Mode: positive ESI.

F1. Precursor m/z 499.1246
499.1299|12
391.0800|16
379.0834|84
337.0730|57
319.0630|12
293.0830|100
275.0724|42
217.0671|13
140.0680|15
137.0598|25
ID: Mass differences fit C6H10O5 to 337.0730. Fragments with one fitting formula: 137.0598 C8H9O2+. Observed at 1.5 min.

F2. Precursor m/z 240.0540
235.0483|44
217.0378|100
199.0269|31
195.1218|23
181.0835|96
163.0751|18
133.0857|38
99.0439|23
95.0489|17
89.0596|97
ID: Fragments with one fitting formula: 133.0857 C6H13O3+, 99.0439 C5H7O2+, 95.0489 C6H7O+, 89.0596 C4H9O2+. Observed at 1.6 min.

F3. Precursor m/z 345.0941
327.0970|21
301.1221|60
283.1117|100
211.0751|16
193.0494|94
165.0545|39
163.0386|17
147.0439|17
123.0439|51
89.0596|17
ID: Fragments with one fitting formula: 123.0439 C7H7O2+, 89.0596 C4H9O2+. Observed at 1.7 min.

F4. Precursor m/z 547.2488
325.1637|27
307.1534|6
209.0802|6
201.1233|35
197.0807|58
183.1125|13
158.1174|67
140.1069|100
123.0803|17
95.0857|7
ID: Tentative formulas, best first: C24H39N2O12+ 0.68. If C24H39N2O12+: main product ions: 325.1637 C17H25O6+, 307.1534 C17H23O5+, 209.0802 C11H13O4+, 201.1233 C9H17N2O3+, 197.0807 C10H13O4+, 183.1125 C9H15N2O2+, 158.1174 C8H16NO2+, 140.1069 C8H14NO+, 123.0803 C8H11O+, 95.0857 C7H11+. Observed at 1.8 min.

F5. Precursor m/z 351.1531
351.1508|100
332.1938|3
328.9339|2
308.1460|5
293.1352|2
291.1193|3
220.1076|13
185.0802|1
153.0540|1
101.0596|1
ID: Fragments with one fitting formula: 153.0540 C8H9O3+, 101.0596 C5H9O2+. Observed at 1.9 min.

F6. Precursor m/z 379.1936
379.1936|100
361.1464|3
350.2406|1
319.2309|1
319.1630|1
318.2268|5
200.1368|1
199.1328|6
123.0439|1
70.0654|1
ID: Ion formula C15H32NaO9+; adduct and structure open. This ion alone may not settle the call. Observed at 2.1 min.

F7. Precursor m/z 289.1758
271.1652|13 "C13H23N2O4+ (H2O lost)"
246.1698|44 "C12H24NO4+ (HNCO lost)"
228.1594|19 "C12H22NO3+ (CH3NO2 lost)"
172.1331|11 "C9H18NO2+"
154.1225|100 "C9H16NO+"
137.0961|13 "C9H13O+"
129.0545|9 "C6H9O3+"
125.0596|10 "C7H9O2+"
109.1011|18 "C8H13+"
56.0498|11 "C3H6N+"
ID: C13H25N2O5+; most likely C13H24N2O5 as [M+H]+. No structure assigned. Observed at 2.9 min.

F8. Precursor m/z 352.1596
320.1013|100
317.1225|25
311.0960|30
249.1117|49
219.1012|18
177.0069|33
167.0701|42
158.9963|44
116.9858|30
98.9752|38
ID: Ion formula C14H26NO9+; adduct and structure open. This scan alone may not settle the call. Much of the strong signal is not assigned to this ion. Observed at 3.0 min.

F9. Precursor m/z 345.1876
345.1880|100 "C15H30NaO7+ precursor"
313.1065|2
274.1700|3
273.1668|39 "C12H26NaO5+ (C3H4O2 lost)"
137.0596|4 "C8H9O2+"
125.0960|2 "C8H13O+"
107.0855|2 "C8H11+"
99.0440|2 "C5H7O2+"
95.0854|3 "C7H11+"
76.0393|3
ID: C15H30NaO7+; most likely C15H30O7 as [M+Na]+. No structure assigned. This scan alone may not settle the call. Observed at 3.8 min.
Structure candidates for C15H30O7 [M+Na]+, most likely first: CCCCOCCOCCOCCOCCOCCC(=O)O, p=0.36; CC(O)COC(C)COC(C)COC(C)COCCC(=O)O, p=0.04; other, p=0.60

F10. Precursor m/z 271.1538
235.1325|44 "C14H19O3+ (2 H2O lost)"
217.1221|56 "C14H17O2+ (3 H2O lost)"
211.0752|62
207.1377|72 "C13H19O2+ (CH2O2 + H2O lost)"
189.1272|43 "C13H17O+ (CH6O4 lost)"
183.0804|55 "C13H11O+ (CH12O4 lost)"
171.1166|100 "C13H15+"
165.0696|44
147.1167|30 "C11H15+"
93.0698|43 "C7H9+"
ID: C14H23O5+; most likely C14H22O5 as [M+H]+. No structure assigned. Observed at 4.2 min.

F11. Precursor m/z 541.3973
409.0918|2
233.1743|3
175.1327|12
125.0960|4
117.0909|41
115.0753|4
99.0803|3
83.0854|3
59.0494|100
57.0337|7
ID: Fragments with one fitting formula: 117.0909 C6H13O2+, 59.0494 C3H7O+, 57.0337 C3H5O+. Tentative formulas, best first: C33H53N2O4+ 0.12. Observed at 5.2 min.

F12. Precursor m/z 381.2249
381.2242|100 "C19H34NaO6+ precursor"
171.0625|7 "C6H12NaO4+"
125.0959|4 "C8H13O+"
109.1011|5 "C8H13+"
107.0854|5 "C8H11+"
95.0854|6 "C7H11+"
93.0699|4 "C7H9+"
81.0699|6 "C6H9+"
71.0855|4 "C5H11+"
59.0494|14 "C3H7O+"
ID: Ion formula probably C19H34NaO6+. Observed at 5.9 min.

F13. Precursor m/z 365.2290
365.2307|100 "C19H34NaO5+ precursor"
291.1956|15 "C18H27O3+ (CH7NaO2 lost)"
193.1221|19 "C12H17O2+"
135.1167|16 "C10H15+"
121.1010|21 "C9H13+"
95.0854|21 "C7H11+"
93.0698|14 "C7H9+"
89.0596|22
81.0698|17 "C6H9+"
71.0854|16 "C5H11+"
ID: Ion formula probably C19H34NaO5+. This ion alone may not settle the call. Observed at 6.0 min.

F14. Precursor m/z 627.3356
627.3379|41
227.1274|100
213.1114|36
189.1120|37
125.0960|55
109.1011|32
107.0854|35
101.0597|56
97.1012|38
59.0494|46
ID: Fragments with one fitting formula: 125.0960 C8H13O+, 109.1011 C8H13+, 107.0854 C8H11+, 101.0597 C5H9O2+, 97.1012 C7H13+, 59.0494 C3H7O+. Observed at 6.0 min.

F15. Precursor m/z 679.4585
679.4589|100 "C33H68NaO12+ precursor"
600.4674|6
583.4408|5 "C30H63O10+ (C3H5NaO2 lost)"
177.1120|5 "C8H17O4+"
133.0857|14 "C6H13O3+"
89.0596|25 "C4H9O2+"
87.0440|4 "C4H7O2+"
85.1011|3 "C6H13+"
71.0855|5 "C5H11+"
57.0701|5 "C4H9+"
ID: C33H68NaO12+; most likely C33H68O12 as [M+Na]+. No structure assigned. Class: Organooxygen compounds. This ion alone may not settle the call. Observed at 6.8 min.

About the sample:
MS platform: Q Exactive
Method: C18 positive ESI Q Exactive Plus
Run type: pooled QC
Project: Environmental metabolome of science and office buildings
